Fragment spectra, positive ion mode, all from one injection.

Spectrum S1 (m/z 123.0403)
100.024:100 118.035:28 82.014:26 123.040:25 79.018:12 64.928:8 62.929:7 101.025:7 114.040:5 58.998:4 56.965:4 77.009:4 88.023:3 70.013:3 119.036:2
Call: Probably not a sample metabolite as such: magnesium adduct ion, MgC4H7N2O+. (p = 0.87). tR 0.2 min.

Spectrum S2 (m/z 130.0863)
84.081:100[C5H10N+] 130.086:38[C6H12NO2+ (precursor)] 84.045:28[C4H6NO+] 85.084:3
Call: Tentatively Pipecolic acid, O=C(O)C1CCCCN1 (C6H11NO2, [M+H]+). Class: Carboxylic acids and derivatives. (p = 0.70). tR 0.2 min.
Chance of each structure for C6H11NO2 [M+H]+: Pipecolic acid, O=C(O)C1CCCCN1: 0.70; not listed: 0.30

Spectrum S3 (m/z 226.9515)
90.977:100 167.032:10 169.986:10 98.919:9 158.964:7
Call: Probably not a sample metabolite as such: salt cluster ion, C3HO4F3Na3+. (p = 0.97). tR 0.2 min.

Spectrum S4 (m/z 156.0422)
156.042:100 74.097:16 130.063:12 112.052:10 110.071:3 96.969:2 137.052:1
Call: Neutral losses: CO2 to 112.052, C3H9N to 96.969. tR 0.2 min.

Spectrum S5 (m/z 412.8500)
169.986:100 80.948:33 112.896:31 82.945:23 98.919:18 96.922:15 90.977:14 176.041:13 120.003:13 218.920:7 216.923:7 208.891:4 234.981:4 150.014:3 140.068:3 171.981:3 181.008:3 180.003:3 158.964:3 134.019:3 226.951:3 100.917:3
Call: Likely inorganic or metal-containing ion. (p = 0.80). tR 0.2 min.

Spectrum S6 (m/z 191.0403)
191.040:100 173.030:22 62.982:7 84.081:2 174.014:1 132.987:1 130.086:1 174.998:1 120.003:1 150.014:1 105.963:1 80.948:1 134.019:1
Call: Neutral losses: H2O to 173.030. tR 0.3 min.

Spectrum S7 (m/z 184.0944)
125.021:100[C4H6NaO3+] 184.094:21[C7H15NNaO3+ (precursor)] 166.084:7[C7H13NNaO2+]
Call: Ion formula C7H15NNaO3+; adduct and structure open. A better scan would help confirm this. (p = 0.92). tR 0.3 min.
Chance of each structure for C7H16NO3 [M+Na]+: Carnitine, C[N+](C)(C)CC(O)CC(=O)O: 0.36; not listed: 0.64

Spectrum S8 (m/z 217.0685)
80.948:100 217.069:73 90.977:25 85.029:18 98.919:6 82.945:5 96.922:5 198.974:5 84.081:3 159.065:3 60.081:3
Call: Likely inorganic or metal-containing ion. A better scan would help confirm this. (p = 0.78). tR 0.3 min.

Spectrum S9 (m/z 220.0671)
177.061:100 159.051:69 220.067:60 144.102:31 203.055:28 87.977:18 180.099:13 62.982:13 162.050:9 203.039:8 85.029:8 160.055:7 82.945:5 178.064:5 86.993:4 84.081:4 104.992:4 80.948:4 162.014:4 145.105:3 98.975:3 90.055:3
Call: Neutral losses: HNCO to 177.061. tR 0.3 min.

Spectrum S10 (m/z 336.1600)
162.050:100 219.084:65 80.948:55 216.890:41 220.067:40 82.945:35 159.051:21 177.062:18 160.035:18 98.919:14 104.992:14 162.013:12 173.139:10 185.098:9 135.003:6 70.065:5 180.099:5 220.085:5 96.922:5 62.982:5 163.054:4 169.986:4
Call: Small ions: 70.065 C4H8N+. tR 0.3 min.

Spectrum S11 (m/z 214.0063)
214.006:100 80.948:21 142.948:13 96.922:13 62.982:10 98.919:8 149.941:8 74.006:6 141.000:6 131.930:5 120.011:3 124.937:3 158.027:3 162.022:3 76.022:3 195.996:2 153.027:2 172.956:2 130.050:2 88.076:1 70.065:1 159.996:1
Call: Neutral losses: H2O to 195.996. tR 0.3 min.

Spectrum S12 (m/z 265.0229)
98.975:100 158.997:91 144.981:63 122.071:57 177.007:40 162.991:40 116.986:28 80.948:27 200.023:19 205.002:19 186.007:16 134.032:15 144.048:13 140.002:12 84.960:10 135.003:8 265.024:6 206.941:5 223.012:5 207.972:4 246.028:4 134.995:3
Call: Probably not a sample metabolite as such: calcium adduct ion, CaC7H13O8+. A better scan would help confirm this. (p = 0.90). tR 0.3 min.

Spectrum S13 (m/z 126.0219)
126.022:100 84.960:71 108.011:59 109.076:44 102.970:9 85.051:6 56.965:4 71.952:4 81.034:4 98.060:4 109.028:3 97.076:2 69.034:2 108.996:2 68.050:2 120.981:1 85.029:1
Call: [M+H]+ of C2H7NO3S: Taurine, NCCS(=O)(=O)O. tR 0.3 min.

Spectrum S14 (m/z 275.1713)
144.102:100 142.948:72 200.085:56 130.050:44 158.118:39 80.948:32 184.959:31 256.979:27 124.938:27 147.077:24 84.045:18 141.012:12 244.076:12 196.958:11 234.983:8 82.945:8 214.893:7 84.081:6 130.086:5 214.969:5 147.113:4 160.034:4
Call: Small ions: 158.118 C8H16NO2+, 147.077 C5H11N2O3+, 144.102 C7H14NO2+, 130.050 C5H8NO3+, 84.081 C5H10N+, 84.045 C4H6NO+. Possible markers: 84.045 (glutamate or glutamine fragment). tR 0.3 min.

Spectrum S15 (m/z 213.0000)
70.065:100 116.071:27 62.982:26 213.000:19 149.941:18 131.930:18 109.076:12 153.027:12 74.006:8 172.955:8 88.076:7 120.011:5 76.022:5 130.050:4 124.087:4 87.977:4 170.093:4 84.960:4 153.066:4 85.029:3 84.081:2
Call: Unassigned. tR 0.3 min.

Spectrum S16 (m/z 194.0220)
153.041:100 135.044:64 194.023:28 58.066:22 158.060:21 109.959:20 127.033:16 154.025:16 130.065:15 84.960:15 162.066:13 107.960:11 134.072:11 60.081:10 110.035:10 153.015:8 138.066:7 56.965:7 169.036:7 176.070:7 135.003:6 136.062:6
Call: Small ions: 58.066 C3H8N+. tR 0.3 min.

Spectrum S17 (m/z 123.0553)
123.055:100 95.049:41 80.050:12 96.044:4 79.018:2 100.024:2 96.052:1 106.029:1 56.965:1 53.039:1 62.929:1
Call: Ion formula C6H7N2O+; adduct and structure open. tR 0.4 min.

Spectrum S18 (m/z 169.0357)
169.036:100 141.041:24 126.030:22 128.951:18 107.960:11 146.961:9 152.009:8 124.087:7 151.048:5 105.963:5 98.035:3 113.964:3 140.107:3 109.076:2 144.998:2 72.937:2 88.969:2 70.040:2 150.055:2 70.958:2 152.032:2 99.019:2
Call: Likely Uric acid, O=c1[nH]c(=O)c2[nH]c(O)nc2[nH]1 (C5H4N4O3, [M+H]+). tR 0.4 min.

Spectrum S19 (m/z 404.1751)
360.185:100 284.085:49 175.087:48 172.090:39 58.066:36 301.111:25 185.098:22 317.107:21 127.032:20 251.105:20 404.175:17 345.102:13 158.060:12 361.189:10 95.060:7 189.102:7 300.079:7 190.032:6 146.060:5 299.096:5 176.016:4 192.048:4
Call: Ranked ion formulas (unconfirmed): C19H26N5O3S+ (score 0.24, explains 96%). Neutral losses: CO2 to 360.185, C3H9N to 345.102. Small ions: 95.060 C5H7N2+, 58.066 C3H8N+. tR 0.4 min.

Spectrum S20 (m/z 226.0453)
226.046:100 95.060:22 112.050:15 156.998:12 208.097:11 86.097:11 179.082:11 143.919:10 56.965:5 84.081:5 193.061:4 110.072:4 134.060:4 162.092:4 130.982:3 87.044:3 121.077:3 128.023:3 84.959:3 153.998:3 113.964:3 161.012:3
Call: Small ions: 112.050 C4H6N3O+, 95.060 C5H7N2+, 87.044 C4H7O2+. tR 0.4 min.

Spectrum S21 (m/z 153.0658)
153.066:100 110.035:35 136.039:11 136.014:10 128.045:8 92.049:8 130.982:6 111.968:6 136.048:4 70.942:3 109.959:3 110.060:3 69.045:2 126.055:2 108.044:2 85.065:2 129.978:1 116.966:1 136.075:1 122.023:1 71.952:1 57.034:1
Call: Likely formula C7H8N2O2 ([M+H]+, ion C7H9N2O2+). tR 0.4 min.

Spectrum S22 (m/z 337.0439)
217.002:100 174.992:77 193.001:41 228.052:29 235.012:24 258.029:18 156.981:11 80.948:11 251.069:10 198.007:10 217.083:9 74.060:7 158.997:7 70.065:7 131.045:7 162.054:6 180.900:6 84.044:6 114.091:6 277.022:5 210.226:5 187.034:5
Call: Neutral losses: C6H10O5 to 174.992, C6H12O6 to 156.981. Small ions: 114.091 C6H12NO+, 84.044 C4H6NO+, 74.060 C3H8NO+, 70.065 C4H8N+. tR 0.4 min.

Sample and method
Source: Mus musculus
Acquired on: Q Exactive
Study design: Mouse serum metabolomics comparing sleep-deprived mice with controls. Serum was collected at necropsy and analysed by untargeted LC-MS/MS in positive mode.
Treatment: sleep deprivation
Material: serum
Extract: methanol-water (4:1)
Method: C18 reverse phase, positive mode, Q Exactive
Strain: C57BL/6N
Study: ONR Primary - plasma
Keywords: sleep, GNPS, plasma, metabolomics
